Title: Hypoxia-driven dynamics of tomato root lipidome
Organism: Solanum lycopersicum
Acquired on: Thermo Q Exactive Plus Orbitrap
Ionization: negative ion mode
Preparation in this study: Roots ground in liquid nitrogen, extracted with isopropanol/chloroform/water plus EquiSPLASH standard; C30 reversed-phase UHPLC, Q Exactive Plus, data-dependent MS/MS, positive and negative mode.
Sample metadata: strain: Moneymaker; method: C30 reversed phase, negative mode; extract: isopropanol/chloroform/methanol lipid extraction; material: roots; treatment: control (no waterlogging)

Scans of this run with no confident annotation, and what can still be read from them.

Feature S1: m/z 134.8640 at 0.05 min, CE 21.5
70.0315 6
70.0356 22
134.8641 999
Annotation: Likely inorganic or metal-containing ion. This scan alone may not settle the call.

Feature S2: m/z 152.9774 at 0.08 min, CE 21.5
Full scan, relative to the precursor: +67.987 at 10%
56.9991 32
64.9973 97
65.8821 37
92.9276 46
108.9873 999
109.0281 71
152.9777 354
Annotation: Likely inorganic or metal-containing ion.

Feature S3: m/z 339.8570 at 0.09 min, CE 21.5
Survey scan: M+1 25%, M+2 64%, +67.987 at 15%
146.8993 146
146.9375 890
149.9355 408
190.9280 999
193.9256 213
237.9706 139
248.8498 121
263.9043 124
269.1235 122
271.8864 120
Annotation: Likely inorganic or metal-containing ion.

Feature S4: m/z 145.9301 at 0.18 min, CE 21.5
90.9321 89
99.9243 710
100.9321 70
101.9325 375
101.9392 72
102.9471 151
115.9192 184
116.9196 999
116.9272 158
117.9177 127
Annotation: Likely inorganic or metal-containing ion. The spectrum may be mixed.

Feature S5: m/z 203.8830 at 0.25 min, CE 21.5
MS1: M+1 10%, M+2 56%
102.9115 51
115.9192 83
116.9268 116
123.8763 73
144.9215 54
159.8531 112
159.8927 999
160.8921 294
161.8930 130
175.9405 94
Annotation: Likely inorganic or metal-containing ion.

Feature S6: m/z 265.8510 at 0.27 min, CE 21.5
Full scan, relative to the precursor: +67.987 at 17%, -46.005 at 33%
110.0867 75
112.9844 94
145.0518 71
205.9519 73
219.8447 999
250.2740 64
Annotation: Likely inorganic or metal-containing ion.

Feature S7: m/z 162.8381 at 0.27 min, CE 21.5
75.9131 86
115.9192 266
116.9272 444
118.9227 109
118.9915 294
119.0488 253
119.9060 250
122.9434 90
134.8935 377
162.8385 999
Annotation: Likely inorganic or metal-containing ion. The spectrum may be mixed.

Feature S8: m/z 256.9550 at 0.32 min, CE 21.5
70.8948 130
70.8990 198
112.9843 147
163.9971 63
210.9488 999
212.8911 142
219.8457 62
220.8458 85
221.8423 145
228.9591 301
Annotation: Likely inorganic or metal-containing ion.

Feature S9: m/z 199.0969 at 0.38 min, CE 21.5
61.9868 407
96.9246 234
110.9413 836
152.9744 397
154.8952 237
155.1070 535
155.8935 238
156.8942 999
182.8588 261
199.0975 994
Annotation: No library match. Formula: undetermined. Losses from the precursor: CO2 to 155.1070. The spectrum may be mixed.

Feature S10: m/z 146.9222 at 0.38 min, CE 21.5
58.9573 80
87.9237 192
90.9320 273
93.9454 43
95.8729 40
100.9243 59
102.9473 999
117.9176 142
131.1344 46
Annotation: Likely inorganic or metal-containing ion. The spectrum may be mixed.

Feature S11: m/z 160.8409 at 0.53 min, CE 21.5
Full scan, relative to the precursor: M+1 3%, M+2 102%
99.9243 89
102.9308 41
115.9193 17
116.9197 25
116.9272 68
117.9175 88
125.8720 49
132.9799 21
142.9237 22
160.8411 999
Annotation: Likely inorganic or metal-containing ion.

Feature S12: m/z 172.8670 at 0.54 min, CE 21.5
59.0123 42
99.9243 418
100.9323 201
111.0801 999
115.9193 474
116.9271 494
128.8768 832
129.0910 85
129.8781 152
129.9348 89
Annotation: Likely inorganic or metal-containing ion. The spectrum may be mixed.

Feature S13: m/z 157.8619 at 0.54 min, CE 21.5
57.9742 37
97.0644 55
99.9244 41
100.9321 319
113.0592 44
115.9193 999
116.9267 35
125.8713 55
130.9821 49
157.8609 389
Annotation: Likely inorganic or metal-containing ion.

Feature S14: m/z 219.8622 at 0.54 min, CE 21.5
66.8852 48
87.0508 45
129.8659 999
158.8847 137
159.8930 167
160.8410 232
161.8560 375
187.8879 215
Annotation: Likely inorganic or metal-containing ion.

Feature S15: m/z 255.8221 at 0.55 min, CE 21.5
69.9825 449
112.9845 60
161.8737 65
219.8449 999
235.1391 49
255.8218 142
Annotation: Likely inorganic or metal-containing ion.

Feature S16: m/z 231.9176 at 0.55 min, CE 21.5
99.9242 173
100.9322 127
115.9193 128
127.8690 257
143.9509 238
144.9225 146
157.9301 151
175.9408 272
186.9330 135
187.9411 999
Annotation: Likely inorganic or metal-containing ion. The spectrum may be mixed.

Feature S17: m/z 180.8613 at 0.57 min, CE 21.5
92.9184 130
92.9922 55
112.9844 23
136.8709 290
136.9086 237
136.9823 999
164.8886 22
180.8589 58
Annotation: Likely inorganic or metal-containing ion. The spectrum may be mixed.

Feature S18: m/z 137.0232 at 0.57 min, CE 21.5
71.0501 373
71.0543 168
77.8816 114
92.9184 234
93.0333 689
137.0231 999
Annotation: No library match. Formula: undetermined. Losses from the precursor: CO2 to 93.0333. The spectrum may be mixed.

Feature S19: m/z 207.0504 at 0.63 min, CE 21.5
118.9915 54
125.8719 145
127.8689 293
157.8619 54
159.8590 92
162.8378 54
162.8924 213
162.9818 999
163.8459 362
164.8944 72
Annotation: Likely inorganic or metal-containing ion. The spectrum may be mixed.

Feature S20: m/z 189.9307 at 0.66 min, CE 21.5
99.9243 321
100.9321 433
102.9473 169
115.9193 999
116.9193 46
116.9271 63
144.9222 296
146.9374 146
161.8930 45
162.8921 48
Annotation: Likely inorganic or metal-containing ion. The spectrum may be mixed.

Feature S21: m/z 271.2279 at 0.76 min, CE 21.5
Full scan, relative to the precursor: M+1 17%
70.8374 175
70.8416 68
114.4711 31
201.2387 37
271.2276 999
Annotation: Best ion formula, uncertain: C16H31O3-. This scan alone may not settle the call.

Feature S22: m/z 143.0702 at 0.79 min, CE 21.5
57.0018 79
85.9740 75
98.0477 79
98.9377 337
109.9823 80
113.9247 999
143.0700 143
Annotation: Likely inorganic or metal-containing ion. This scan alone may not settle the call. The spectrum may be mixed.

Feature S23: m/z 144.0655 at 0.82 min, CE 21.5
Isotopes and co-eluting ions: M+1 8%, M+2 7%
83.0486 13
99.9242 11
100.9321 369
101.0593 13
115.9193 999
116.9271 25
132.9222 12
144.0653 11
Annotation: Likely inorganic or metal-containing ion.

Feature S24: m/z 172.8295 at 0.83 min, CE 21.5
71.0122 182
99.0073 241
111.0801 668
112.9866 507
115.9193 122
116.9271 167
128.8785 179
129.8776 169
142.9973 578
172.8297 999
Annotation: Likely inorganic or metal-containing ion. This scan alone may not settle the call. The spectrum may be mixed.

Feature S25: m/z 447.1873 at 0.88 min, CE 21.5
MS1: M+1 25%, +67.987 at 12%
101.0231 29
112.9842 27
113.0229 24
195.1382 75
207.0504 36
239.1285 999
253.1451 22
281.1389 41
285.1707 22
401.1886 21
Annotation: C20H31O11-; most likely C19H30O9 as [M+HCOO]-. No structure assigned.
Peaks: 281.1389: C15H21O5-; 239.1285: C13H19O4-; 195.1382: C12H19O2-

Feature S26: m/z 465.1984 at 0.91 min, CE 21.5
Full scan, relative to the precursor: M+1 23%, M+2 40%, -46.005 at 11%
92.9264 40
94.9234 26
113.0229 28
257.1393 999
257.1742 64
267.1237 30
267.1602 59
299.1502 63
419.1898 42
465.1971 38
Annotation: Best ion formula, uncertain: C20H33O12-. Class: Fatty Acyls.
Peaks: 465.1971: C20H33O12- precursor; 299.1502: C15H23O6-; 267.1602: C15H23O4-; 257.1393: C13H21O5-

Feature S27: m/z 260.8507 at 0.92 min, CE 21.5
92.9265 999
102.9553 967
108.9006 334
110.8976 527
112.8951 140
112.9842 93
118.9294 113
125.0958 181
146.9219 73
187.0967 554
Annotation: Likely inorganic or metal-containing ion. The spectrum may be mixed.

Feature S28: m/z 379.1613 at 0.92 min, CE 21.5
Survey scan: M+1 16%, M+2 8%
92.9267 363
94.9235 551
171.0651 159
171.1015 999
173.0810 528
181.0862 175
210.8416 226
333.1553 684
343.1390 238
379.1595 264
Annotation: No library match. Formula: undetermined. Losses from the precursor: 2 H2O to 343.1390, CH2O2 to 333.1553.

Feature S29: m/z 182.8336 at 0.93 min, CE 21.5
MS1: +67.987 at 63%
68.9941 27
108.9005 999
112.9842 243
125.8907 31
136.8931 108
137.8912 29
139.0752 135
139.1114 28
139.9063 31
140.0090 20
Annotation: Likely inorganic or metal-containing ion.

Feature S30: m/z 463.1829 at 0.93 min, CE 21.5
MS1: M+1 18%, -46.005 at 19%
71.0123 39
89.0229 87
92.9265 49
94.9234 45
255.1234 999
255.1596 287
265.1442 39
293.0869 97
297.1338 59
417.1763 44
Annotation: Best ion formula, uncertain: C20H31O12-.
Peaks: 417.1763: C19H29O10- loss of CH2O2; 297.1338: C15H21O6-; 293.0869: C11H17O9-; 255.1596: C14H23O4-; 255.1234: C13H19O5-

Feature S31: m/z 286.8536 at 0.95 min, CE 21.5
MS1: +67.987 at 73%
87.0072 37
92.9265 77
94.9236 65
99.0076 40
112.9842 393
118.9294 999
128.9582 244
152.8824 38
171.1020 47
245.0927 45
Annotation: Likely inorganic or metal-containing ion.

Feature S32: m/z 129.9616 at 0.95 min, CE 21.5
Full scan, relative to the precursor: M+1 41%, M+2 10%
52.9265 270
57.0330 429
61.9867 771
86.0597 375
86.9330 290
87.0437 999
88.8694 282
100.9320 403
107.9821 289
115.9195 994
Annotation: Likely inorganic or metal-containing ion.

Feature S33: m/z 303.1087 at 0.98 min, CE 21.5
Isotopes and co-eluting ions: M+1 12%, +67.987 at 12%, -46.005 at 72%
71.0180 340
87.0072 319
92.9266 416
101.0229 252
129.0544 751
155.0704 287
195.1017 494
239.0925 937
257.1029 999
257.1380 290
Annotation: Composition C13H19O8-; not identified further.

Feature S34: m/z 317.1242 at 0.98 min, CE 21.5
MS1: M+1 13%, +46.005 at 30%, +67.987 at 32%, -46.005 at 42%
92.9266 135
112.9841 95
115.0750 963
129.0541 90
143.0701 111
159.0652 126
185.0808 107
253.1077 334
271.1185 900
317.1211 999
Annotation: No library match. Formula: undetermined. Losses from the precursor: CH2O2 to 271.1185, CH2O2 + H2O to 253.1077, C5H8O4 to 185.0808.
